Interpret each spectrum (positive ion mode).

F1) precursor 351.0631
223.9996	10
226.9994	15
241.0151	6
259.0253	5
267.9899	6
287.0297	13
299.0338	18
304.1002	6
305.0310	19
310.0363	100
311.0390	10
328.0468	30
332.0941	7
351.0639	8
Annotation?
Probably not a sample metabolite as such: iron adduct ion, FeC14H19N2O5+. Elutes at 97 s.

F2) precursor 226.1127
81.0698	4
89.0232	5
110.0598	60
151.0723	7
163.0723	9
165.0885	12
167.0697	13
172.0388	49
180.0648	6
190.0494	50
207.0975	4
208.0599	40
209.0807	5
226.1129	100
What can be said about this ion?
No annotation. Elutes at 98 s.

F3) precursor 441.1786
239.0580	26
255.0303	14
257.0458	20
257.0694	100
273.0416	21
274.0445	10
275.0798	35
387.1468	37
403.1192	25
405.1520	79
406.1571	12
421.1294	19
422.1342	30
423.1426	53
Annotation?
Losses from the precursor: 3 H2O to 387.1468. Elutes at 98 s.

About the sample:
Organism listed for the study: Alternaria
Mass spectrometer: Q Exactive
Study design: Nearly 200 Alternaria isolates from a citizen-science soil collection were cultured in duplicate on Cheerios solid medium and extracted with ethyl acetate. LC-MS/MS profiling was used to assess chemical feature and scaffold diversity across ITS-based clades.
Sample metadata: method: C18 reverse phase, positive ESI, Q Exactive; extract: ethyl acetate
Dataset: Chemical and Genetic Fungal Diversity
